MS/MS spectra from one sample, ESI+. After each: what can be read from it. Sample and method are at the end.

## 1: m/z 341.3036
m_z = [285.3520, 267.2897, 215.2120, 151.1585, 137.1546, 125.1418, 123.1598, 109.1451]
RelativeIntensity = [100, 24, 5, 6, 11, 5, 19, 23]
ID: Ion formula probably C21H41O3+. This scan alone may not settle the call. Some main peaks are unassigned, so the spectrum may be mixed. RT 843 s.

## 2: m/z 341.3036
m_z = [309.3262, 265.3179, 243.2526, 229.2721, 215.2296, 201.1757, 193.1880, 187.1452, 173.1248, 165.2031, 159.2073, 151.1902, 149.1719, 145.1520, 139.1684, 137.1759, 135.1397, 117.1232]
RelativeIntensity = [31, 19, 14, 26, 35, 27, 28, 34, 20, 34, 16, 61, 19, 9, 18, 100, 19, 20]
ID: Ion formula probably C21H41O3+. This scan alone may not settle the call. Some main peaks are unassigned, so the spectrum may be mixed. RT 844 s.

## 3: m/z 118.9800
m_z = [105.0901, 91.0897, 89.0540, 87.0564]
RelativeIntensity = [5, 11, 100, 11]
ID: Reads as inorganic or metal-containing ion. This scan alone may not settle the call. Estimated probability 0.78. RT 844 s.

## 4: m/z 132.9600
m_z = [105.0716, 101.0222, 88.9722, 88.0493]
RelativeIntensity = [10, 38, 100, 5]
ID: Reads as inorganic or metal-containing ion. This scan alone may not settle the call. Estimated probability 0.78. RT 844 s.

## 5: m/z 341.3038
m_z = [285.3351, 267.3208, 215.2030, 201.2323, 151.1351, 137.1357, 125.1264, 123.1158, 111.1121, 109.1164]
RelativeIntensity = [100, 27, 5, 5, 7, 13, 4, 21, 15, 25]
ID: Ion formula probably C21H41O3+. This scan alone may not settle the call. Some main peaks are unassigned, so the spectrum may be mixed. RT 845 s.

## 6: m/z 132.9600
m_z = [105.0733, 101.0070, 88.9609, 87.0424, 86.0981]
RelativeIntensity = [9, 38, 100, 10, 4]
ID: Reads as inorganic or metal-containing ion. This scan alone may not settle the call. Estimated probability 0.78. RT 845 s.

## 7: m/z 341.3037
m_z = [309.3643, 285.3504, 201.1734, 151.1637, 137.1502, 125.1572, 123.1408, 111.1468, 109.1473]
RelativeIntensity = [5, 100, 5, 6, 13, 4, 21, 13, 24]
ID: Ion formula probably C21H41O3+. This scan alone may not settle the call. Some main peaks are unassigned, so the spectrum may be mixed. RT 846 s.

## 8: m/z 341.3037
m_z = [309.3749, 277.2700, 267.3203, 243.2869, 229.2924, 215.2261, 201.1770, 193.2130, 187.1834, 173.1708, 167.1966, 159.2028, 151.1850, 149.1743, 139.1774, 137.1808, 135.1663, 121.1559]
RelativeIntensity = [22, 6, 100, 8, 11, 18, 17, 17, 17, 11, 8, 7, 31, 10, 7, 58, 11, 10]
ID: Ion formula probably C21H41O3+. This scan alone may not settle the call. Some main peaks are unassigned, so the spectrum may be mixed. RT 846 s.

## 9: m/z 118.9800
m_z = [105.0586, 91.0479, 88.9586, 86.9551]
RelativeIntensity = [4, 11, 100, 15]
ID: Reads as inorganic or metal-containing ion. This scan alone may not settle the call. Estimated probability 0.78. RT 847 s.

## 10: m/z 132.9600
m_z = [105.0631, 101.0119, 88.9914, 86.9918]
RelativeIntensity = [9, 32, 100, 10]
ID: Reads as inorganic or metal-containing ion. This scan alone may not settle the call. Estimated probability 0.78. RT 847 s.

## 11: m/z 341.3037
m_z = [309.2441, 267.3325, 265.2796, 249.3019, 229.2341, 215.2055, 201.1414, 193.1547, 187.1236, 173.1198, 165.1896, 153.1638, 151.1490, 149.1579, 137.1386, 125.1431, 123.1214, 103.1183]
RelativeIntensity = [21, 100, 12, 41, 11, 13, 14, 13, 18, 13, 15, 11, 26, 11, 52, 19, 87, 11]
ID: Ion formula probably C21H41O3+. This scan alone may not settle the call. Some main peaks are unassigned, so the spectrum may be mixed. RT 847 s.

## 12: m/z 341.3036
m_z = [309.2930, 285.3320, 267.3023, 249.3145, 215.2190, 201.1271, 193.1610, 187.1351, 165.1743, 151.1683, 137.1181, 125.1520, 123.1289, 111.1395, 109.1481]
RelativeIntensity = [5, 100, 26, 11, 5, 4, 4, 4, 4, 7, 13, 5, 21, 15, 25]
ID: Ion formula probably C21H41O3+. This scan alone may not settle the call. Some main peaks are unassigned, so the spectrum may be mixed. RT 848 s.

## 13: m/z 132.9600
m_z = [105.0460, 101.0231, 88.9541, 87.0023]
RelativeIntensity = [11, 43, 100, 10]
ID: Reads as inorganic or metal-containing ion. This scan alone may not settle the call. Estimated probability 0.78. RT 849 s.

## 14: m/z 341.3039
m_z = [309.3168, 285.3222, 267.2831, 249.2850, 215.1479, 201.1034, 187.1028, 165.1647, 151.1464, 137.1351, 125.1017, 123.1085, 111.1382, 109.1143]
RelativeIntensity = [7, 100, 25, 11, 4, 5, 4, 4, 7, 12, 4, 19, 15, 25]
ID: Ion formula probably C21H41O3+. This scan alone may not settle the call. Some main peaks are unassigned, so the spectrum may be mixed. RT 849 s.

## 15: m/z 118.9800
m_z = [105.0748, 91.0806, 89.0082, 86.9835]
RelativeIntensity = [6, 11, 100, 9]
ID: Reads as inorganic or metal-containing ion. This scan alone may not settle the call. Estimated probability 0.78. RT 849 s.

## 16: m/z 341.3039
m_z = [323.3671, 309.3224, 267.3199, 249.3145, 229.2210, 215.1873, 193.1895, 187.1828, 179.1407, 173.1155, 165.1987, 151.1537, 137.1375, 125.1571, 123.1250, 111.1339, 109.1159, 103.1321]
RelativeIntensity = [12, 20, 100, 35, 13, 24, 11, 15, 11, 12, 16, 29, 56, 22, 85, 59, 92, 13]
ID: Ion formula probably C21H41O3+. This scan alone may not settle the call. Some main peaks are unassigned, so the spectrum may be mixed. RT 850 s.

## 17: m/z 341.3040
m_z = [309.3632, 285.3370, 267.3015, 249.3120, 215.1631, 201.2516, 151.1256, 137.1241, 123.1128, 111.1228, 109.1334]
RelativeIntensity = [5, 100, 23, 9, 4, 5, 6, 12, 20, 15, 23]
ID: Ion formula probably C21H41O3+. This scan alone may not settle the call. Some main peaks are unassigned, so the spectrum may be mixed. RT 851 s.

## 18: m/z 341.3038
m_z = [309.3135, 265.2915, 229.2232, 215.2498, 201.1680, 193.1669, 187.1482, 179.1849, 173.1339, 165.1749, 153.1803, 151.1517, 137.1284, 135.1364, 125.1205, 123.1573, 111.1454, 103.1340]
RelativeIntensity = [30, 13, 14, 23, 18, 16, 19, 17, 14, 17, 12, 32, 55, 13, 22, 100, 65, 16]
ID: Ion formula probably C21H41O3+. This scan alone may not settle the call. Some main peaks are unassigned, so the spectrum may be mixed. RT 852 s.

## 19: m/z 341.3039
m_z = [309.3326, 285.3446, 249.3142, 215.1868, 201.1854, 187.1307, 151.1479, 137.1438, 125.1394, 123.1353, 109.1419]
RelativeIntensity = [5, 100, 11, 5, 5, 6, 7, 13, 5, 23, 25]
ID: Ion formula probably C21H41O3+. This scan alone may not settle the call. Some main peaks are unassigned, so the spectrum may be mixed. RT 853 s.

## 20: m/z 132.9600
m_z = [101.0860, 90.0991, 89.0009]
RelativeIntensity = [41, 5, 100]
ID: Reads as inorganic or metal-containing ion. This scan alone may not settle the call. Estimated probability 0.78. RT 853 s.

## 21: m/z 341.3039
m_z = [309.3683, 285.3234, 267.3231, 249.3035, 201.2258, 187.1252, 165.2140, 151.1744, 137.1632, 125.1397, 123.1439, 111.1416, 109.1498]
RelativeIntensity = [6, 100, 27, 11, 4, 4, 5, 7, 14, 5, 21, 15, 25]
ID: Ion formula probably C21H41O3+. This scan alone may not settle the call. Some main peaks are unassigned, so the spectrum may be mixed. RT 853 s.

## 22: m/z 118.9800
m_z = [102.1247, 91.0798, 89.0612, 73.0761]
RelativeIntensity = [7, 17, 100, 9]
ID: Reads as inorganic or metal-containing ion. This scan alone may not settle the call. Estimated probability 0.78. RT 854 s.

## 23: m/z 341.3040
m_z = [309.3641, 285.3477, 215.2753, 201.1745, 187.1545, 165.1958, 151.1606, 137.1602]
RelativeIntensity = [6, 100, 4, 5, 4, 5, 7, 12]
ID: Ion formula probably C21H41O3+. This scan alone may not settle the call. Some main peaks are unassigned, so the spectrum may be mixed. RT 854 s.

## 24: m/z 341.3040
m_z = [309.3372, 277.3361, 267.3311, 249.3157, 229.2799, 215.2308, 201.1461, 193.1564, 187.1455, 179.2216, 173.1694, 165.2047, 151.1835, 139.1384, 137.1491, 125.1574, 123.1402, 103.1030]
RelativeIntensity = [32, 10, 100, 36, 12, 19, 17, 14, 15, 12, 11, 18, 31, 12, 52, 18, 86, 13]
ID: Ion formula probably C21H41O3+. This scan alone may not settle the call. Some main peaks are unassigned, so the spectrum may be mixed. RT 855 s.

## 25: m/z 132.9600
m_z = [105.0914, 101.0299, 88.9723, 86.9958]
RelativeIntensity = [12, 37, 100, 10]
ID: Reads as inorganic or metal-containing ion. This scan alone may not settle the call. Estimated probability 0.78. RT 856 s.

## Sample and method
Sample origin: Homo sapiens
Acquired on: LTQ Orbitrap Velos (Thermo Scientific)
Material: maternal plasma
Data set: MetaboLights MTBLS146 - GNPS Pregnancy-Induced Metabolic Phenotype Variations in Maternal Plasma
